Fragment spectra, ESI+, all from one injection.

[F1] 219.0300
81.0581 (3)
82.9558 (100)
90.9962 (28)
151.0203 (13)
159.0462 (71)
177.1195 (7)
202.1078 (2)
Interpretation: Reads as inorganic or metal-containing ion. This scan alone may not settle the call. Eluted at 1.7 min.

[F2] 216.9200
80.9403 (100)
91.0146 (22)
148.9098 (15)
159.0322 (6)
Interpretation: Reads as inorganic or metal-containing ion. Eluted at 1.8 min.

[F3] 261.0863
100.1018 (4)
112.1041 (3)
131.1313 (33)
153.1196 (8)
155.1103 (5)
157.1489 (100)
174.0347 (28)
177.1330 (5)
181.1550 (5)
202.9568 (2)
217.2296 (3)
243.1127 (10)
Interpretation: Composition C8H18N2NaO4S+; not identified further. This scan alone may not settle the call. Much of the strong signal is not assigned to this ion. Eluted at 1.8 min.

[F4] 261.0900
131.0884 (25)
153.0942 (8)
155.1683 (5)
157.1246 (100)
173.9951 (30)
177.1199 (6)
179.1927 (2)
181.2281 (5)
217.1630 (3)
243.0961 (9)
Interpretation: Composition C8H18N2NaO4S+; not identified further. This scan alone may not settle the call. Much of the strong signal is not assigned to this ion. Eluted at 1.8 min.

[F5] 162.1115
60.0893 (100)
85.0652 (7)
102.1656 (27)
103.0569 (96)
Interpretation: Tentative composition C7H16NO3+. This scan alone may not settle the call. Much of the strong signal is not assigned to this ion. Eluted at 1.9 min.

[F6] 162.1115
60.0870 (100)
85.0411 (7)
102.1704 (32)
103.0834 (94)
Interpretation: Composition C7H16NO3+; not identified further. This scan alone may not settle the call. Much of the strong signal is not assigned to this ion. Eluted at 1.9 min.

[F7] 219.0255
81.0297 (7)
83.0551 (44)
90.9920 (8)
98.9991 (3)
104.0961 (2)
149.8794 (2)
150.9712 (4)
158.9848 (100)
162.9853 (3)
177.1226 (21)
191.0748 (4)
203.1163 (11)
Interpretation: Reads as inorganic or metal-containing ion. This scan alone may not settle the call. Eluted at 1.9 min.

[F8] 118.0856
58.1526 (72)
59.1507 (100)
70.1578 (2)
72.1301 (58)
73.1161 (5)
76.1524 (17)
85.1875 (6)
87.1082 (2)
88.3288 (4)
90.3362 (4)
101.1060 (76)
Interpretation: Composition C5H12NO2+; not identified further. This scan alone may not settle the call. Much of the strong signal is not assigned to this ion. Eluted at 1.9 min.

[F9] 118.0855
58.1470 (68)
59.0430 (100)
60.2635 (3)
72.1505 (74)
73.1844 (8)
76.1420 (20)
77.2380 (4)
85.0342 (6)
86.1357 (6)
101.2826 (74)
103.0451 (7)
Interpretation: Tentative composition C5H12NO2+. This scan alone may not settle the call. Much of the strong signal is not assigned to this ion. Eluted at 1.9 min.

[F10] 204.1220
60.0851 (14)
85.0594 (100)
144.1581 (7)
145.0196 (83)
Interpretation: Composition C9H18NO4+; not identified further. This scan alone may not settle the call. Much of the strong signal is not assigned to this ion. Eluted at 2.0 min.

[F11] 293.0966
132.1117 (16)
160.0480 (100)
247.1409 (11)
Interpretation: [M+H]+ of C10H16N2O8, probably EDTA, O=C(O)CN(CCN(CC(=O)O)CC(=O)O)CC(=O)O. This scan alone may not settle the call. Eluted at 2.0 min.
Ranked candidates for C10H16N2O8 [M+H]+: EDTA, O=C(O)CN(CCN(CC(=O)O)CC(=O)O)CC(=O)O, p=0.87 | none of these, p=0.13

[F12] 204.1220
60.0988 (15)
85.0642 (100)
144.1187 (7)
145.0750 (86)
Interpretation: Tentative composition C9H18NO4+. This scan alone may not settle the call. Much of the strong signal is not assigned to this ion. Eluted at 2.0 min.

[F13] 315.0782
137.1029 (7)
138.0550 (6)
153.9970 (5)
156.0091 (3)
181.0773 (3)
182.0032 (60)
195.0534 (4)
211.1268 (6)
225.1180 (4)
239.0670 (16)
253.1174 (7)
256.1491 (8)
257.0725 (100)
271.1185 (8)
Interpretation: [M+Na]+ of C10H16N2O8, probably EDTA, O=C(O)CN(CCN(CC(=O)O)CC(=O)O)CC(=O)O. This scan alone may not settle the call. Eluted at 2.1 min.
Ranked candidates for C10H16N2O8 [M+Na]+: EDTA, O=C(O)CN(CCN(CC(=O)O)CC(=O)O)CC(=O)O, p=0.82 | none of these, p=0.18
Peak assignments: 138.0550 = C7H8NO2+ | 153.9970 = C2H4NO7+ | 239.0670 = C10H11N2O5+ loss of H5NaO3 | 257.0725 = C8H14N2NaO6+ loss of C2H2O2

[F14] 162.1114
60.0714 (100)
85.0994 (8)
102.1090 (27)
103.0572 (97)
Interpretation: Tentative composition C7H16NO3+. This scan alone may not settle the call. Much of the strong signal is not assigned to this ion. Eluted at 2.2 min.

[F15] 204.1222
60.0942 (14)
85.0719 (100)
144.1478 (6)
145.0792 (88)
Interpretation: Composition C9H18NO4+; not identified further. This scan alone may not settle the call. Much of the strong signal is not assigned to this ion. Eluted at 2.3 min.

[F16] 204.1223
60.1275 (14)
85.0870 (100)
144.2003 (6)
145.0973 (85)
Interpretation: Composition C9H18NO4+; not identified further. This scan alone may not settle the call. Eluted at 2.3 min.

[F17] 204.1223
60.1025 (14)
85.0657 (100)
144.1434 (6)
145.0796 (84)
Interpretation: Composition C9H18NO4+; not identified further. This scan alone may not settle the call. Eluted at 2.4 min.
Peak assignments: 85.0657 = C5H9O+

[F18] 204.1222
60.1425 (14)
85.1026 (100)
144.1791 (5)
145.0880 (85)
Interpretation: Composition C9H18NO4+; not identified further. This scan alone may not settle the call. Eluted at 2.4 min.
Peak assignments: 85.1026 = C6H13+

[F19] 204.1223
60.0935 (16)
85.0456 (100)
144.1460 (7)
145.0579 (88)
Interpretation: Composition C9H18NO4+; not identified further. This scan alone may not settle the call. Much of the strong signal is not assigned to this ion. Eluted at 2.4 min.

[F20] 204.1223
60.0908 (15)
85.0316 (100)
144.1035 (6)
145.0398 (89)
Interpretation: Composition C9H18NO4+; not identified further. This scan alone may not settle the call. Much of the strong signal is not assigned to this ion. Eluted at 2.4 min.

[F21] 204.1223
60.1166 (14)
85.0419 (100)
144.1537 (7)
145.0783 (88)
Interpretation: Composition C9H18NO4+; not identified further. This scan alone may not settle the call. Much of the strong signal is not assigned to this ion. Eluted at 2.4 min.

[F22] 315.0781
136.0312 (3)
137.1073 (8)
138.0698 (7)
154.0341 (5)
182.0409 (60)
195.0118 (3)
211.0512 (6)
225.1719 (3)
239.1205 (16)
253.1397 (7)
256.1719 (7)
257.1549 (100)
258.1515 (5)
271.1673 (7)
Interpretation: Tentative composition C10H16N2NaO8+. This scan alone may not settle the call. Much of the strong signal is not assigned to this ion. Eluted at 2.9 min.

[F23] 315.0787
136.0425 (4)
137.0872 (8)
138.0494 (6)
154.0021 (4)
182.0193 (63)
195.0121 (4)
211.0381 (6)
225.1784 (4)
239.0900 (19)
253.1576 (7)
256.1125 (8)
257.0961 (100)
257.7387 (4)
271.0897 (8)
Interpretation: Tentative composition C10H16N2NaO8+. This scan alone may not settle the call. Much of the strong signal is not assigned to this ion. Eluted at 4.1 min.

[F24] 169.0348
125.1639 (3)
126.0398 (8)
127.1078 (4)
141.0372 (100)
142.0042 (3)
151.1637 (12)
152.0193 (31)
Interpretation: Tentative composition C5H5N4O3+. This scan alone may not settle the call. Eluted at 4.1 min.

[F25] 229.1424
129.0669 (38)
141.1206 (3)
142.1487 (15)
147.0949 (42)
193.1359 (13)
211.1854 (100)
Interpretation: Tentative composition C12H21O4+. This scan alone may not settle the call. Much of the strong signal is not assigned to this ion. Eluted at 4.7 min.

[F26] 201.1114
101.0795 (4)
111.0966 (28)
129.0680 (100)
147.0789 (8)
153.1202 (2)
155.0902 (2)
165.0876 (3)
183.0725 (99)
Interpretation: Tentative composition C10H17O4+. This scan alone may not settle the call. Much of the strong signal is not assigned to this ion. Eluted at 5.1 min.

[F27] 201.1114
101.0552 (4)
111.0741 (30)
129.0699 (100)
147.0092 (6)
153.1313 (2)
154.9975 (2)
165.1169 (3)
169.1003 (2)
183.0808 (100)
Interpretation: Tentative composition C10H17O4+. This scan alone may not settle the call. Much of the strong signal is not assigned to this ion. Eluted at 5.5 min.

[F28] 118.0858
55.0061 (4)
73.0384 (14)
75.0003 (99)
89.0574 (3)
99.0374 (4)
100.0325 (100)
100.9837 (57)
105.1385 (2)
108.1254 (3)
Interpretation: Tentative composition C5H12NO2+. Much of the strong signal is not assigned to this ion. Eluted at 6.4 min.

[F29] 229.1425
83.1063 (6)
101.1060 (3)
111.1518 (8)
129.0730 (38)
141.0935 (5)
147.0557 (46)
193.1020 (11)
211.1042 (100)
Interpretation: Tentative composition C12H21O4+. This scan alone may not settle the call. Much of the strong signal is not assigned to this ion. Eluted at 6.5 min.

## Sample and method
Organism or sample type: Homo sapiens
MS platform: LTQ Orbitrap Velos (Thermo Scientific)
Study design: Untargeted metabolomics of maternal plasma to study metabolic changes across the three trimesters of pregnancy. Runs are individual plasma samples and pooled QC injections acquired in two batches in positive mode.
Material: maternal plasma
Title: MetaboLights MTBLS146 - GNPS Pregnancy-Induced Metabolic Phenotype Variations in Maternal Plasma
